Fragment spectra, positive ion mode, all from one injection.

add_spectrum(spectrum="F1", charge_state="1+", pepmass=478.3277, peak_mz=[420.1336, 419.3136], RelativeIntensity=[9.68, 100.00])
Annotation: Ion formula probably C24H49NO6P+. Elutes at 7.4 min.

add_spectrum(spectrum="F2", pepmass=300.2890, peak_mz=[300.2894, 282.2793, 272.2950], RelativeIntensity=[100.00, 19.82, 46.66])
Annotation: C18H38NO2+; most likely C18H37NO2 as [M+H]+. No structure assigned. Estimated probability 0.83. Elutes at 8.8 min.
Peaks: 300.2894 = precursor; 282.2793 = C18H36NO+ loss of H2O; 272.2950 = C17H38NO+ loss of CO

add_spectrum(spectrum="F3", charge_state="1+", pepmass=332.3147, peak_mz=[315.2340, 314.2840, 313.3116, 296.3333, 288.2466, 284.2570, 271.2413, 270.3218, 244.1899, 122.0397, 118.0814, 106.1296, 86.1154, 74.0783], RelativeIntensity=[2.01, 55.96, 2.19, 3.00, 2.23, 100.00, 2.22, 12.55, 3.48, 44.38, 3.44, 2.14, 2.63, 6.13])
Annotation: Ion formula probably C19H42NO3+. A better scan would help confirm this. Elutes at 7.6 min.

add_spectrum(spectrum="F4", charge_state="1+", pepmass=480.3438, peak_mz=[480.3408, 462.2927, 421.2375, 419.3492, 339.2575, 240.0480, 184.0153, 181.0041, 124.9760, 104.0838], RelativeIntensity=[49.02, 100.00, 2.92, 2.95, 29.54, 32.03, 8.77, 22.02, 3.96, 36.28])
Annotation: Ion formula probably C24H51NO6P+. A better scan would help confirm this. Elutes at 8.0 min.

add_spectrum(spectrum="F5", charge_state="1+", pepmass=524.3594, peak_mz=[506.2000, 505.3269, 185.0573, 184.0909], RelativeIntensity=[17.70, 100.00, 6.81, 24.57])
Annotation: Ion formula probably C26H53NO7P+. What was isolated is the M+2 isotope of that ion. Estimated probability 0.54. Elutes at 7.6 min.

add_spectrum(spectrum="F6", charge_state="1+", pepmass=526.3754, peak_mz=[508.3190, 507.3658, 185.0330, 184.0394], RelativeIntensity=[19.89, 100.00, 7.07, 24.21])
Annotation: Ion formula probably C26H55NO7P+. What was isolated is the M+2 isotope of that ion. Estimated probability 0.77. Elutes at 9.1 min.

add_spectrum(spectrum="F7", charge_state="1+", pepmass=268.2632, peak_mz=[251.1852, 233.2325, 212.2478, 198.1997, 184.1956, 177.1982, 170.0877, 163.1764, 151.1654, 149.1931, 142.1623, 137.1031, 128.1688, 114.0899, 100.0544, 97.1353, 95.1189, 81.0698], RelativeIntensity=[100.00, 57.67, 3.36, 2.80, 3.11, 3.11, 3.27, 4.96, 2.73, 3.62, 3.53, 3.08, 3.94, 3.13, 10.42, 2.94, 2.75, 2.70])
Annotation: Ion formula probably C17H34NO+. A better scan would help confirm this. Much of the strong signal is not assigned to this ion. Elutes at 8.6 min.

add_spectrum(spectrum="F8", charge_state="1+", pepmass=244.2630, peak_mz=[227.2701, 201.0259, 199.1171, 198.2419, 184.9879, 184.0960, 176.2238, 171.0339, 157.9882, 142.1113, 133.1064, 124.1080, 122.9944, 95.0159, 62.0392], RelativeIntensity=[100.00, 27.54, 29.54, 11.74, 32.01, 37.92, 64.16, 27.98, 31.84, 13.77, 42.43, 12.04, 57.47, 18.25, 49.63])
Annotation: Ion formula probably C15H34NO+. A better scan would help confirm this. Much of the strong signal is not assigned to this ion. Elutes at 7.3 min.

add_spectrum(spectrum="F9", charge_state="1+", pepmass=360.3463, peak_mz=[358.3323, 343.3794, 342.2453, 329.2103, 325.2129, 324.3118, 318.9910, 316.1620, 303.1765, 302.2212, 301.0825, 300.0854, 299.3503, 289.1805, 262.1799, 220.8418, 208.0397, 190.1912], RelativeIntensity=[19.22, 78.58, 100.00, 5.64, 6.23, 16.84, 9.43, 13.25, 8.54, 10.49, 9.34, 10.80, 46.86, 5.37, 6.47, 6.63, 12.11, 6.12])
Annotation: Ion formula probably C21H46NO3+. Elutes at 8.4 min.

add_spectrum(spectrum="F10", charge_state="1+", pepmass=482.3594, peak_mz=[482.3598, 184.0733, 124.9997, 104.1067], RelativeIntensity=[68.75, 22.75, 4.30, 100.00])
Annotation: Likely the lipid LPC O-16:0 (C24H52NO6P, [M+H]+). Estimated probability 0.84. Elutes at 8.1 min.
Peaks: 482.3598 = precursor; 184.0733 = C5H15NO4P+; 124.9997 = C2H6O4P+; 104.1067 = C5H14NO+

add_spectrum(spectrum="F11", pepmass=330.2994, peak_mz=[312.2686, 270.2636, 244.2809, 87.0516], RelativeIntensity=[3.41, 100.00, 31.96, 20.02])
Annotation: Ion formula probably C19H40NO3+. Much of the strong signal is not assigned to this ion. Elutes at 8.6 min.

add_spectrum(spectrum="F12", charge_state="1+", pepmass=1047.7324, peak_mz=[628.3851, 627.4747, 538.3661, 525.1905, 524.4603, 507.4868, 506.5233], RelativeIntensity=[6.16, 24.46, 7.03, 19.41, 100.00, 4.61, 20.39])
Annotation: Composition C52H109N2O14P2+; not identified further. A better scan would help confirm this. Much of the strong signal is not assigned to this ion. Elutes at 8.9 min.

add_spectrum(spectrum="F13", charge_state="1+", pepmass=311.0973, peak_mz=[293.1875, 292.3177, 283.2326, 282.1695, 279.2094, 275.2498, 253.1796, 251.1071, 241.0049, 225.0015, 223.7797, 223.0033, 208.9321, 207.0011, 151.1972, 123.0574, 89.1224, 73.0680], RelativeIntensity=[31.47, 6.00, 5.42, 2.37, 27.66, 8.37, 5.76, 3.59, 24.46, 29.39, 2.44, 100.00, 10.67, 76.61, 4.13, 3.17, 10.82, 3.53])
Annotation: Likely siloxane background ion. A better scan would help confirm this. Estimated probability 0.93. Elutes at 8.2 min.

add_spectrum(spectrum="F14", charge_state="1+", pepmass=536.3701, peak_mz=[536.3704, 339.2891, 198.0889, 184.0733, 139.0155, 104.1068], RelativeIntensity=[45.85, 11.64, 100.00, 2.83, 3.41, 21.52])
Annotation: Likely the lipid LPC 19:1 or its isomer PC O-19:1 (C27H54NO7P, [M+H]+). Estimated probability 0.83. Elutes at 8.7 min.
Peaks: 536.3704 = precursor; 339.2891 = C21H39O3+ loss of C6H16NO4P; 198.0889 = C6H17NO4P+; 104.1068 = C5H14NO+

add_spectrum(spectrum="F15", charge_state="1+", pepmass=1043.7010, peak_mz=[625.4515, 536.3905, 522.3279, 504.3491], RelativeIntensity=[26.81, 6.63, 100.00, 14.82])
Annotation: Composition C52H105N2O14P2+; not identified further. A better scan would help confirm this. Much of the strong signal is not assigned to this ion. Elutes at 7.7 min.

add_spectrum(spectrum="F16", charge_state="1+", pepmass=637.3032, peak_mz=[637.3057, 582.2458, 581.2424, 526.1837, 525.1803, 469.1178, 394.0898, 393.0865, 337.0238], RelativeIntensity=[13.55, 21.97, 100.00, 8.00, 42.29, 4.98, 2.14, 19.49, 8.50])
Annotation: Ion formula probably C33H51O8P2+. Estimated probability 0.58. Elutes at 7.7 min.
Peaks: 637.3057 = precursor; 581.2424 = C29H43O8P2+ loss of C4H8; 525.1803 = C25H35O8P2+ loss of C8H16; 469.1178 = C21H27O8P2+ loss of C12H24; 393.0865 = C15H23O8P2+; 337.0238 = C11H15O8P2+
Possible structures for C33H50O8P2 [M+H]+ (probability): CC(C)(C)c1ccc(OP2(=O)OCC3(CO2)COP(=O)(Oc2ccc(C(C)(C)C)cc2C(C)(C)C)OC3)c(C(C)(C)C)c1: 0.47; not listed: 0.53

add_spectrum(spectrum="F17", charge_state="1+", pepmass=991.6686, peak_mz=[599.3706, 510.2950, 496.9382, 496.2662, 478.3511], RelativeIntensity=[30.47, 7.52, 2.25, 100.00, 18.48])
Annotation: Composition C48H101N2O14P2+; not identified further. A better scan would help confirm this. Estimated probability 0.97. Elutes at 7.6 min.
Peaks: 510.2950 = C20H50NO9P2+; 496.2662 = C22H43NO9P+; 478.3511 = C28H48NO5+

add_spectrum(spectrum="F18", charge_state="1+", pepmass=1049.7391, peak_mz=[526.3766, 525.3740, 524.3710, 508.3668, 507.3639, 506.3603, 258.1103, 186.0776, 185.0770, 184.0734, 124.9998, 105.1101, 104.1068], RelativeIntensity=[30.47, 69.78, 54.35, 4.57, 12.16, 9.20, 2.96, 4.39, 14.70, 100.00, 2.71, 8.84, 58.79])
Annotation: Ion formula probably C52H109N2O14P2+. What was isolated is the M+2 isotope of that ion. Estimated probability 0.79. Elutes at 9.0 min.

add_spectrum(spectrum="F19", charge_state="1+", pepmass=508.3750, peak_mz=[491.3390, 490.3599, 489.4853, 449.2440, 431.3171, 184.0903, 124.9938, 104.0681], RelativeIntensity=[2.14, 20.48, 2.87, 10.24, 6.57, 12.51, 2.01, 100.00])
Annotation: Ion formula probably C26H55NO6P+. A better scan would help confirm this. Elutes at 8.3 min.

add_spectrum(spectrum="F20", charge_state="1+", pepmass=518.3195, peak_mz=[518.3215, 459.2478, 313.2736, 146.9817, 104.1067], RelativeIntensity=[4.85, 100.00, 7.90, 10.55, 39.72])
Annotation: Likely the lipid LPC 16:0 (C24H50NO7P, [M+Na]+). Estimated probability 0.73. Elutes at 7.5 min.
Peaks: 518.3215 = precursor; 459.2478 = C21H41NaO7P+ loss of C3H9N; 313.2736 = C19H37O3+; 146.9817 = C2H5NaO4P+; 104.1067 = C5H14NO+

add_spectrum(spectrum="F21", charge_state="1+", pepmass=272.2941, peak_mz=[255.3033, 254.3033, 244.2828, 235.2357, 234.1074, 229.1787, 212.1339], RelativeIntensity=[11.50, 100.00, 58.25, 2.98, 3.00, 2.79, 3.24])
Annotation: Ion formula probably C17H38NO+. A better scan would help confirm this. Much of the strong signal is not assigned to this ion. Elutes at 7.9 min.

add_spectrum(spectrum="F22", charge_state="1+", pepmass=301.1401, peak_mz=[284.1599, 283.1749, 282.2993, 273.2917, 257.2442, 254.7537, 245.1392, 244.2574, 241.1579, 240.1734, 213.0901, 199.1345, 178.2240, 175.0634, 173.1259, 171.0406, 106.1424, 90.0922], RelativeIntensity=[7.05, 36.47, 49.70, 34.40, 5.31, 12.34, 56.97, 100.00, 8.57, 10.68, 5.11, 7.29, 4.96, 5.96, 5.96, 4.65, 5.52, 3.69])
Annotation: Ion formula probably C16H22NaO4+. This ion alone may not settle the call. Much of the strong signal is not assigned to this ion. Elutes at 7.9 min.

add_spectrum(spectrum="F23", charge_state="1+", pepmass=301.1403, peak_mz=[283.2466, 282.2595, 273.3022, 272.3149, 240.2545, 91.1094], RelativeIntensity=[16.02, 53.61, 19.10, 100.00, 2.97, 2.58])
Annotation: Composition C16H22NaO4+; not identified further. This ion alone may not settle the call. Much of the strong signal is not assigned to this ion. Elutes at 8.8 min.

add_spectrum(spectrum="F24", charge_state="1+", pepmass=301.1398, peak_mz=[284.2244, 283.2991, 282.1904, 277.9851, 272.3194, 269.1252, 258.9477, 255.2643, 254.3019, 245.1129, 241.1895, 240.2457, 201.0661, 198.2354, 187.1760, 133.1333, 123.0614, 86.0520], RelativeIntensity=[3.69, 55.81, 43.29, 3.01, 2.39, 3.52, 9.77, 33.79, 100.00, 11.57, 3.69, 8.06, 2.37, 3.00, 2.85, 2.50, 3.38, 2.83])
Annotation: Ion formula probably C16H22NaO4+. A better scan would help confirm this. Much of the strong signal is not assigned to this ion. Elutes at 7.2 min.

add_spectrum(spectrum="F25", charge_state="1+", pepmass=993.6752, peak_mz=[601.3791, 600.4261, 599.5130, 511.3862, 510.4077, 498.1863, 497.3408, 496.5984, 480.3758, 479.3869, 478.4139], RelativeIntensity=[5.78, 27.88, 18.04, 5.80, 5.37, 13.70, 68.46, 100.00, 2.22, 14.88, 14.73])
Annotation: Ion formula probably C48H101N2O14P2+. What was isolated is the M+2 isotope of that ion. Estimated probability 0.55. Elutes at 7.4 min.

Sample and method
Organism: Homo sapiens
Run details: extract: modified Folch chloroform/methanol; material: plasma; method: LC-MS positive mode, Orbitrap Velos, CSH column
Data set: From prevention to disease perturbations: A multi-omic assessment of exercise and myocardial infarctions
